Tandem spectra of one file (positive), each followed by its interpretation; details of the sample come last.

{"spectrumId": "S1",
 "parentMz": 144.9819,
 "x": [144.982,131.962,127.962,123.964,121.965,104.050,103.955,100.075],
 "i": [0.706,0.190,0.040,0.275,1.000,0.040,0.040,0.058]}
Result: Likely inorganic or metal-containing ion. (p = 0.80). Observed at 832 s.

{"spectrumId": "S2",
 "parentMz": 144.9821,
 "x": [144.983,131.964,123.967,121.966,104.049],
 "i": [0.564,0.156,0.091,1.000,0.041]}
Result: Likely inorganic or metal-containing ion. (p = 0.80). Observed at 833 s.

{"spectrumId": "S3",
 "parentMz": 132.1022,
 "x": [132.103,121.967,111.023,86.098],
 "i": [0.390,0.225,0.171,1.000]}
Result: Best ion formula, uncertain: C6H14NO2+. A better scan would help confirm this. Observed at 835 s.

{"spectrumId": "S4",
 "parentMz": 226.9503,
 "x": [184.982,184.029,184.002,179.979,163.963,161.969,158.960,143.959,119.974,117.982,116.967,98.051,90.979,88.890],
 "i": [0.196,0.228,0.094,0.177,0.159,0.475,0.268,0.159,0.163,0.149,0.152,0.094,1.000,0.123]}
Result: Likely inorganic or metal-containing ion. (p = 0.65). Observed at 838 s.

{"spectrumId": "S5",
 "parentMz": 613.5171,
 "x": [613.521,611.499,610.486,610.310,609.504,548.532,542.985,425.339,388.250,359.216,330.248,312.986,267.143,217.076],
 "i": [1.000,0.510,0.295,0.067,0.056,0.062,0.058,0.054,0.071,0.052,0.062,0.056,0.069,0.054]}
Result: Best ion formula, uncertain: C40H69O4+. A better scan would help confirm this. Observed at 847 s.

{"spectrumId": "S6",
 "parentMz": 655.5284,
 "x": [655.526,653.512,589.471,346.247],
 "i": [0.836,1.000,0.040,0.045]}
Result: Best ion formula, uncertain: C40H72NaO5+. A better scan would help confirm this. Observed at 847 s.

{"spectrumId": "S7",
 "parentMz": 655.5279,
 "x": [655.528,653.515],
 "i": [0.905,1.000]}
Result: Best ion formula, uncertain: C40H72NaO5+. A better scan would help confirm this. Observed at 848 s.

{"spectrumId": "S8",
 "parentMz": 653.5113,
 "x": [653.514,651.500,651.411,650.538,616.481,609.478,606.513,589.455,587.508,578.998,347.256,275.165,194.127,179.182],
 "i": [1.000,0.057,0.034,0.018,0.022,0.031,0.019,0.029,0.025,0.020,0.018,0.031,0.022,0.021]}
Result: Best ion formula, uncertain: C40H70NaO5+. Another ion of the same compound would help confirm this. Observed at 849 s.

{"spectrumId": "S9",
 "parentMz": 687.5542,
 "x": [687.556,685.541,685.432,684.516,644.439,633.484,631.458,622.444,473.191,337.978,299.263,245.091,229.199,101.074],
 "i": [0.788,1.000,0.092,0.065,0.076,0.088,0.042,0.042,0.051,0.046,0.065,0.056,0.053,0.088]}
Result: Best ion formula, uncertain: C43H75O6+. Observed at 851 s.

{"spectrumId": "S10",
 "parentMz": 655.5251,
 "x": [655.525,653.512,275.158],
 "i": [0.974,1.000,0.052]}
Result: Best ion formula, uncertain: C40H72NaO5+. A better scan would help confirm this. Observed at 855 s.

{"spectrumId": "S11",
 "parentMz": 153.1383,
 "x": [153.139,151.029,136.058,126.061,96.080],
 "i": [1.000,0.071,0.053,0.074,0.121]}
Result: Composition C9H17N2+; not identified further. Observed at 861 s.

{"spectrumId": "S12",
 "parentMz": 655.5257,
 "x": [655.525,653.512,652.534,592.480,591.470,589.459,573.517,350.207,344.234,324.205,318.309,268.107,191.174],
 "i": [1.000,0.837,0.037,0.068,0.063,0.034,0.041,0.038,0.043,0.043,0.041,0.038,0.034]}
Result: Best ion formula, uncertain: C40H72NaO5+. A better scan would help confirm this. Observed at 862 s.

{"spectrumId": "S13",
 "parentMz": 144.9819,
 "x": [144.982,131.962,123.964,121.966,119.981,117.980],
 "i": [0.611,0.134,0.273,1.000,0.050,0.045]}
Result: Likely inorganic or metal-containing ion. (p = 0.80). Observed at 865 s.

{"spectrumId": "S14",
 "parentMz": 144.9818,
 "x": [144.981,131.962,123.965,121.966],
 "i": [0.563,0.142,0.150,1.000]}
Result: Likely inorganic or metal-containing ion. (p = 0.80). Observed at 866 s.

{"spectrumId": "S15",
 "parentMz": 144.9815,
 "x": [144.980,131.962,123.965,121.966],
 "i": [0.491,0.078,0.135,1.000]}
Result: Likely inorganic or metal-containing ion. (p = 0.80). Observed at 867 s.

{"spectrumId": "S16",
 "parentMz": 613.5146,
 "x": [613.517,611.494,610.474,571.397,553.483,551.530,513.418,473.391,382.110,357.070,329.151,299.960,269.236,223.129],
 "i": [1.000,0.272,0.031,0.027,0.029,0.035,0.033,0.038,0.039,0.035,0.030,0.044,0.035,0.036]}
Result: Best ion formula, uncertain: C40H69O4+. A better scan would help confirm this. Observed at 867 s.

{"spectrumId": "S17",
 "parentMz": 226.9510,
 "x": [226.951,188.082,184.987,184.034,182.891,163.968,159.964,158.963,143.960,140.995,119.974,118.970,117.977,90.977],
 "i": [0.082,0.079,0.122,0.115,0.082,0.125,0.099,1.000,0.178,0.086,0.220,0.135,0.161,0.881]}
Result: Likely inorganic or metal-containing ion. (p = 0.80). Observed at 867 s.

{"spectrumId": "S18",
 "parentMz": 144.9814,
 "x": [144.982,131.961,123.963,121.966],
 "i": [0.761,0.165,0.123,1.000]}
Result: Likely inorganic or metal-containing ion. (p = 0.80). Observed at 868 s.

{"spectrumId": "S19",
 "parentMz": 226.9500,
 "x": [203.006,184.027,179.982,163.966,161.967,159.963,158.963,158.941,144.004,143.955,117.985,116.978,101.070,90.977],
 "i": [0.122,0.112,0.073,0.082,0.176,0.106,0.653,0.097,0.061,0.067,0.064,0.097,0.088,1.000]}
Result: Likely inorganic or metal-containing ion. (p = 0.80). Observed at 868 s.

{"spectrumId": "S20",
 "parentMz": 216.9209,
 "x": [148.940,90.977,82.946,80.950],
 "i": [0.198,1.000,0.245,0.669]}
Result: Likely inorganic or metal-containing ion. (p = 0.80). Observed at 869 s.

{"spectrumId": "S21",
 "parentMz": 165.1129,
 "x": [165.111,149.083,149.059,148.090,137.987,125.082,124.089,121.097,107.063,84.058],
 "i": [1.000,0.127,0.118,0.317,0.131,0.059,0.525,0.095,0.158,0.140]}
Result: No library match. No confident formula. Low-mass fragments fit 125.082 C5H9N4+, 121.097 C4H13N2O2+. Observed at 870 s.

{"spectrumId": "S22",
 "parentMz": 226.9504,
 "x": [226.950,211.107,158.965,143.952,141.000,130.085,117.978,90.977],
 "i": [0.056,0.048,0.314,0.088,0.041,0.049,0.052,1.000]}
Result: Likely inorganic or metal-containing ion. (p = 0.80). Observed at 870 s.

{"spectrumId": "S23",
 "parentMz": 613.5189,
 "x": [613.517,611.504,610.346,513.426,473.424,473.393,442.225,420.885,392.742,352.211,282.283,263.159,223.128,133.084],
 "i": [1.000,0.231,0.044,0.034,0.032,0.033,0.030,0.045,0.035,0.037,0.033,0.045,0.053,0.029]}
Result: Best ion formula, uncertain: C40H69O4+. A better scan would help confirm this. Observed at 871 s.

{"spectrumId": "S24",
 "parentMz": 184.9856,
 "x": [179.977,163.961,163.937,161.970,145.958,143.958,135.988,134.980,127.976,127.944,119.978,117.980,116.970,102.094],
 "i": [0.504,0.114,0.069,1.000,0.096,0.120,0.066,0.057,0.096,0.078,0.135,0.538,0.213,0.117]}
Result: Likely inorganic or metal-containing ion. (p = 0.80). Observed at 872 s.

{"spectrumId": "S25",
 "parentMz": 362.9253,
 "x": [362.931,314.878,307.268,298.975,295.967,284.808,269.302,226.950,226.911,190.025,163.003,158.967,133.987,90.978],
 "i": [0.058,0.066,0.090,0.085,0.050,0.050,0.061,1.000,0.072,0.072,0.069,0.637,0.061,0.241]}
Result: Likely inorganic or metal-containing ion. (p = 0.80). Observed at 873 s.

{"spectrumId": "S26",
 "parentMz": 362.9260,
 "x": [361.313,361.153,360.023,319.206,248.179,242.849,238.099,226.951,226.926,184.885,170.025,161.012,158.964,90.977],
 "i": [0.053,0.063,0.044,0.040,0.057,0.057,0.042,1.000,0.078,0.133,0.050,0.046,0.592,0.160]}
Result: Likely inorganic or metal-containing ion. (p = 0.80). Observed at 874 s.

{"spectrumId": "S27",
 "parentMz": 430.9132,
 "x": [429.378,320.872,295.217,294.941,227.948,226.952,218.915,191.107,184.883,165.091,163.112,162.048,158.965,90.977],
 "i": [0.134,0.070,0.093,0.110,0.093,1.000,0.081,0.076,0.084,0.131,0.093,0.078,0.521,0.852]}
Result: Likely inorganic or metal-containing ion. (p = 0.80). Observed at 874 s.

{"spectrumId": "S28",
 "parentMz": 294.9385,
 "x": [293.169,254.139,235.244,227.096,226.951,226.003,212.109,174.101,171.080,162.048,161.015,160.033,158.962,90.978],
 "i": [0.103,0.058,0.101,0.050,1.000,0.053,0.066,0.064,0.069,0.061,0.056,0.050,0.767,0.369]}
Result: Probably not a sample metabolite as such: salt cluster ion, C4O4F6Na3+. (p = 0.97). Observed at 875 s.

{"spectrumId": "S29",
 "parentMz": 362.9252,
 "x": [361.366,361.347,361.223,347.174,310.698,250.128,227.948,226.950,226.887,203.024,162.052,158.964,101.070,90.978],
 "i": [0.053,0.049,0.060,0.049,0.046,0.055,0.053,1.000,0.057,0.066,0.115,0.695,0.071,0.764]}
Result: Likely inorganic or metal-containing ion. (p = 0.80). Observed at 875 s.

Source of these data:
Organism or sample type: Mus musculus
Mass spectrometer: maXis
Extract: ethanol-water (9:1)
Material: feces
Time: 6 months
Health: T1d, NASH driven HCC, no IgA
Method: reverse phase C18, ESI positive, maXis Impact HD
Treatment: high-fat diet
Antibiotics: none
Genotype: Iga knockout
Strain: C57Bl/6
Project: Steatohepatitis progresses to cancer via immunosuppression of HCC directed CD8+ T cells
